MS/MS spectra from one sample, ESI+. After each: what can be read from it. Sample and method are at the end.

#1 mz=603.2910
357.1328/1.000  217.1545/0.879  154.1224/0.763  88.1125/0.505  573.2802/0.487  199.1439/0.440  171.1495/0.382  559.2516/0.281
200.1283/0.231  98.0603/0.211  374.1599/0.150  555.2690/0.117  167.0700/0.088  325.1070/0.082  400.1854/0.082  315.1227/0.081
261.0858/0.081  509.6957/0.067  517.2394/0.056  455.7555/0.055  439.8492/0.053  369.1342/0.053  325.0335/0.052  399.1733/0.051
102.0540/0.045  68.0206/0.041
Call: Neutral losses: CH2O to 573.2802. By mass alone: 171.1495 C9H19N2O+, 98.0603 C5H8NO+, 88.1125 C5H14N+. Ranked ion formulas (unconfirmed): C31H43N2O10+ (score 0.14, explains 93%). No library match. It comes off at 5.9 min.

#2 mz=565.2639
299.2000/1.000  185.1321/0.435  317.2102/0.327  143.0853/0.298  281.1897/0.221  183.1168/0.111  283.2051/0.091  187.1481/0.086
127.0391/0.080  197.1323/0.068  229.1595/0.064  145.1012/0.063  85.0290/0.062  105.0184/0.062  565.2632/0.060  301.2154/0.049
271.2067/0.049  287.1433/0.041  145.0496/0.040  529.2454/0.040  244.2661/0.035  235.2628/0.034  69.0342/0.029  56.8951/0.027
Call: Tentative composition C29H41O11+. Confidence 0.89. It comes off at 5.9 min.
Peak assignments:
85.0290 = C4H5O2+
105.0184 = C3H5O4+
127.0391 = C6H7O3+
143.0853 = C11H11+
145.0496 = C6H9O4+
145.1012 = C11H13+
183.1168 = C14H15+
185.1321 = C14H17+
187.1481 = C14H19+
197.1323 = C15H17+
229.1595 = C16H21O+
271.2067 = C19H27O+
281.1897 = C20H25O+
283.2051 = C20H27O+
287.1433 = C21H19O+
299.2000 = C20H27O2+
301.2154 = C20H29O2+
317.2102 = C20H29O3+
565.2632 = precursor

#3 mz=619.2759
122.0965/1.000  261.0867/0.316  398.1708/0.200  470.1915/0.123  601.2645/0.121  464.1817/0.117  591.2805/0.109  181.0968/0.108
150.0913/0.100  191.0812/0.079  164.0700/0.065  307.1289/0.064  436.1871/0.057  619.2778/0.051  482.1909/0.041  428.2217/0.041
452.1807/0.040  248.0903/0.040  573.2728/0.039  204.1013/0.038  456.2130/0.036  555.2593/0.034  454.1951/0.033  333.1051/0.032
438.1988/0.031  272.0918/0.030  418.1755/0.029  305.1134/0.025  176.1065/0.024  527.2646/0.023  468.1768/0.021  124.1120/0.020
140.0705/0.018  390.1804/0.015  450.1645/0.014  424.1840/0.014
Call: Ion C33H39N4O8+, likely [M+H]+ of C33H38N4O8; structure open. Confidence 0.78. It comes off at 5.9 min.
Peak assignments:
122.0965 = C8H12N+
150.0913 = C9H12NO+
164.0700 = C9H10NO2+
181.0968 = C9H13N2O2+
191.0812 = C10H11N2O2+
261.0867 = C13H13N2O4+
307.1289 = C15H19N2O5+
398.1708 = C21H24N3O5+
428.2217 = C28H30NO3+
436.1871 = C24H26N3O5+
452.1807 = C24H26N3O6+
464.1817 = C25H26N3O6+
470.1915 = C24H28N3O7+
482.1909 = C25H28N3O7+
591.2805 = C32H39N4O7+
601.2645 = C33H37N4O7+
619.2778 = precursor

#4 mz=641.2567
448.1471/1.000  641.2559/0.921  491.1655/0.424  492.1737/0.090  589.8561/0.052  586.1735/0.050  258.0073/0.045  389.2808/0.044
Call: Tentative composition C32H42NaO12+. This scan alone may not settle the call. It comes off at 5.9 min.

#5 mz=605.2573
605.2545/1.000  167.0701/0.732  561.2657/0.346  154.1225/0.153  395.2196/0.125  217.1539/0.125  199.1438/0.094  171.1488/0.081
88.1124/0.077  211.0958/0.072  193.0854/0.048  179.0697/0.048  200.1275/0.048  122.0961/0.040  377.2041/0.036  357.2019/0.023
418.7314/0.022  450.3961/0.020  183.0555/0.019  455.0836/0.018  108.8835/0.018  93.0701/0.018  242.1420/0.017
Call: Ion C29H42NaO12+, likely [M+Na]+ of C29H42O12; structure open. This scan alone may not settle the call. Confidence 0.92. It comes off at 5.9 min.
Peak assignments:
167.0701 = C9H11O3+
179.0697 = C10H11O3+
193.0854 = C11H13O3+
211.0958 = C11H15O4+
395.2196 = C23H32NaO4+
561.2657 = C28H42NaO10+
605.2545 = precursor

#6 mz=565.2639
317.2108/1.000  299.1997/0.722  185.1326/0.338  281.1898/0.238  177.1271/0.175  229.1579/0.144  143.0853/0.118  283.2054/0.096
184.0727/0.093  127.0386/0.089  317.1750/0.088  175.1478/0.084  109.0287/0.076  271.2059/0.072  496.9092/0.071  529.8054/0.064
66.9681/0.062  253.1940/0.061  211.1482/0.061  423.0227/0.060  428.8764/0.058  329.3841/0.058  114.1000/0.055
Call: Ion C29H41O11+, likely [M+H]+ of C29H40O11; structure open. Confidence 0.72. It comes off at 5.9 min.
Peak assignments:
109.0287 = C6H5O2+
127.0386 = C6H7O3+
143.0853 = C11H11+
175.1478 = C13H19+
177.1271 = C12H17O+
185.1326 = C14H17+
211.1482 = C16H19+
229.1579 = C16H21O+
253.1940 = C19H25+
271.2059 = C19H27O+
281.1898 = C20H25O+
283.2054 = C20H27O+
299.1997 = C20H27O2+
317.1750 = C19H25O4+
317.2108 = C20H29O3+

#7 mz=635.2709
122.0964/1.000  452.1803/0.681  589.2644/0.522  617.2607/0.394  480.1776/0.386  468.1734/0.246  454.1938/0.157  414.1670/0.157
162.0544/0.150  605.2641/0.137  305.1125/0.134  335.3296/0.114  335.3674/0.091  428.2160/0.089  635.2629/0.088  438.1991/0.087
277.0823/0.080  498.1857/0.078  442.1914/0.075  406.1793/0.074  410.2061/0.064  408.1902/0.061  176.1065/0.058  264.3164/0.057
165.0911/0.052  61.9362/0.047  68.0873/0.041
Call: Neutral losses: H2O to 617.2607, CH2O2 to 589.2644. By mass alone: 122.0964 C8H12N+. No formula scored well. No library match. It comes off at 5.9 min.

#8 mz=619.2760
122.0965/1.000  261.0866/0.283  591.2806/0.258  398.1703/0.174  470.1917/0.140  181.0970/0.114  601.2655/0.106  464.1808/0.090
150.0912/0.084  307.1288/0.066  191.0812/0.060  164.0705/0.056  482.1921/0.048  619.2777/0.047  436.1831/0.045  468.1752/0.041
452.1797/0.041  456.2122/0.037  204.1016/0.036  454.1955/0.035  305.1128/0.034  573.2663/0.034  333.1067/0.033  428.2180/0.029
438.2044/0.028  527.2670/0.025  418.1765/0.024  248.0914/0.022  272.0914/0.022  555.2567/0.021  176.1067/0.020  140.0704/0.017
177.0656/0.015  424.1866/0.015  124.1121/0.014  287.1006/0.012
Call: Ion C33H39N4O8+, likely [M+H]+ of C33H38N4O8; structure open. Confidence 0.78. It comes off at 5.9 min.
Peak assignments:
122.0965 = C8H12N+
150.0912 = C9H12NO+
164.0705 = C9H10NO2+
181.0970 = C9H13N2O2+
191.0812 = C10H11N2O2+
261.0866 = C13H13N2O4+
307.1288 = C15H19N2O5+
398.1703 = C21H24N3O5+
452.1797 = C24H26N3O6+
464.1808 = C25H26N3O6+
468.1752 = C24H26N3O7+
470.1917 = C24H28N3O7+
482.1921 = C25H28N3O7+
591.2806 = C32H39N4O7+
601.2655 = C33H37N4O7+
619.2777 = precursor

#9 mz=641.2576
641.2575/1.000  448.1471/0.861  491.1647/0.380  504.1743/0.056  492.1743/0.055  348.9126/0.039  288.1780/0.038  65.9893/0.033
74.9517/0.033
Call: Tentative composition C32H42NaO12+. This scan alone may not settle the call. It comes off at 5.9 min.

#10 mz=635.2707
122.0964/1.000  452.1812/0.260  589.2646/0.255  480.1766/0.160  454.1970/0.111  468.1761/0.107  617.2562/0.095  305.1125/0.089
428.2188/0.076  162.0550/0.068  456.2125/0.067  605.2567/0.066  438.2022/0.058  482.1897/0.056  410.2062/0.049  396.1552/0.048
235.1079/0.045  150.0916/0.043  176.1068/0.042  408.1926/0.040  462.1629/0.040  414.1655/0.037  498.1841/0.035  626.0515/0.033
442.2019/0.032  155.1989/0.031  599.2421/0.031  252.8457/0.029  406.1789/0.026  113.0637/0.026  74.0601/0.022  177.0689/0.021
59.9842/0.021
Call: Neutral losses: CH2O2 to 589.2646. By mass alone: 122.0964 C8H12N+. No formula scored well. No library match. It comes off at 5.9 min.

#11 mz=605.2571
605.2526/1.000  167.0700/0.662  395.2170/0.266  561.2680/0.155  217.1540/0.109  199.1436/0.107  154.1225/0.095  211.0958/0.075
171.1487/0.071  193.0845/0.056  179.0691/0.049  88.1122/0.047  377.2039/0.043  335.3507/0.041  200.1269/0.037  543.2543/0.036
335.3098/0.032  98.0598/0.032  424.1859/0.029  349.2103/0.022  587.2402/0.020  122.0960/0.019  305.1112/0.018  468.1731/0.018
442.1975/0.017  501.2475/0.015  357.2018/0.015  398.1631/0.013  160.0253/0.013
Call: Neutral losses: CO2 to 561.2680. By mass alone: 88.1122 C5H14N+. No formula scored well. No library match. It comes off at 6.0 min.

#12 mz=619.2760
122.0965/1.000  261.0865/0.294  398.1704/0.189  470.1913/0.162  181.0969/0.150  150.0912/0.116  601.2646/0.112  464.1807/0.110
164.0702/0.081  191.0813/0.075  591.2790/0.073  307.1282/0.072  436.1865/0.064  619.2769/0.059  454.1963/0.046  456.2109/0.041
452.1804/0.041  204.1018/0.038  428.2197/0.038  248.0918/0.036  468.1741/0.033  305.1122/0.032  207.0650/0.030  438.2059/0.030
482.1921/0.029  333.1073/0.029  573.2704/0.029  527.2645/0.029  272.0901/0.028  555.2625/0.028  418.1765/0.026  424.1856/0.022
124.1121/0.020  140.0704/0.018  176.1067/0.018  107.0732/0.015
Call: Ion C33H39N4O8+, likely [M+H]+ of C33H38N4O8; structure open. Confidence 0.78. It comes off at 6.0 min.
Peak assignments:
122.0965 = C8H12N+
150.0912 = C9H12NO+
164.0702 = C9H10NO2+
181.0969 = C9H13N2O2+
191.0813 = C10H11N2O2+
261.0865 = C13H13N2O4+
307.1282 = C15H19N2O5+
398.1704 = C21H24N3O5+
436.1865 = C24H26N3O5+
452.1804 = C24H26N3O6+
454.1963 = C24H28N3O6+
464.1807 = C25H26N3O6+
470.1913 = C24H28N3O7+
591.2790 = C32H39N4O7+
601.2646 = C33H37N4O7+
619.2769 = precursor

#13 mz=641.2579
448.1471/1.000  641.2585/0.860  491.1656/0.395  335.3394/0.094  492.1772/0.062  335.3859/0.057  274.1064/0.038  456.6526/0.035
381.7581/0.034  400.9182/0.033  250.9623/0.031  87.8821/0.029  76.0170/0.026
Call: Tentative composition C32H42NaO12+. This scan alone may not settle the call. It comes off at 6.0 min.

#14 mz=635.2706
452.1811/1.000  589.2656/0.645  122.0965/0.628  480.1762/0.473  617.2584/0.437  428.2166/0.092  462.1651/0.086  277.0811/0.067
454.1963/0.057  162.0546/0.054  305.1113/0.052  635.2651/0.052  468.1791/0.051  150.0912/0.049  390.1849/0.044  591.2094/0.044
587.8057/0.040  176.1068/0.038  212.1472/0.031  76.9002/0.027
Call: Neutral losses: H2O to 617.2584, CH2O2 to 589.2656. By mass alone: 122.0965 C8H12N+. Ranked ion formulas (unconfirmed): C33H39N4O9+ (score 0.30, explains 92%). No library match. It comes off at 6.0 min.

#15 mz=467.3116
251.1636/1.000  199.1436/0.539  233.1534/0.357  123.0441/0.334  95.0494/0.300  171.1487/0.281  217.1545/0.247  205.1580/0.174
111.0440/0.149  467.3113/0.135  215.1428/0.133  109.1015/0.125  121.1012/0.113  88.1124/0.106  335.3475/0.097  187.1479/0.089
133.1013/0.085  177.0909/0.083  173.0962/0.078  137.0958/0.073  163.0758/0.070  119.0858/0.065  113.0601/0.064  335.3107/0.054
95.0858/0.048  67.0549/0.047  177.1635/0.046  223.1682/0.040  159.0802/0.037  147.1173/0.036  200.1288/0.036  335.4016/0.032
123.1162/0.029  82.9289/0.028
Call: By mass alone: 133.1013 C10H13+, 121.1012 C9H13+, 119.0858 C9H11+, 113.0601 C6H9O2+, 109.1015 C8H13+, 95.0494 C6H7O+, 88.1124 C5H14N+. Ranked ion formulas (unconfirmed): C25H43N2O6+ (score 0.46, explains 96%). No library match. It comes off at 6.0 min.

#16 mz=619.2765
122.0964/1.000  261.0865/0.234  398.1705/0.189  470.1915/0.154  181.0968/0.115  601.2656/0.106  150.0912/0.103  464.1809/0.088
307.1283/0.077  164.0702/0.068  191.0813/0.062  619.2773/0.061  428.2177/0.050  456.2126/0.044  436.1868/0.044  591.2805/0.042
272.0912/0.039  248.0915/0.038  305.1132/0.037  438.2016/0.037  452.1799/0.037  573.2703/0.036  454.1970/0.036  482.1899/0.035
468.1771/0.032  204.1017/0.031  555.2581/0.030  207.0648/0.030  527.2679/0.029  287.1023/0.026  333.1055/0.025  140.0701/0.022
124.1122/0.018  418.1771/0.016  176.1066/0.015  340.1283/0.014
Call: Ion C33H39N4O8+, likely [M+H]+ of C33H38N4O8; structure open. Confidence 0.78. It comes off at 6.0 min.
Peak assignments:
122.0964 = C8H12N+
150.0912 = C9H12NO+
164.0702 = C9H10NO2+
181.0968 = C9H13N2O2+
191.0813 = C10H11N2O2+
261.0865 = C13H13N2O4+
307.1283 = C15H19N2O5+
398.1705 = C21H24N3O5+
428.2177 = C23H30N3O5+
436.1868 = C24H26N3O5+
456.2126 = C24H30N3O6+
464.1809 = C25H26N3O6+
470.1915 = C24H28N3O7+
591.2805 = C32H39N4O7+
601.2656 = C33H37N4O7+
619.2773 = precursor

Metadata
Source: Selaginella kraussiana
MS platform: Orbitrap Fusion
Run details: setting: botanical garden, adult live plants
Project: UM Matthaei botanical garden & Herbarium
Keywords: Plant peptides
MassIVE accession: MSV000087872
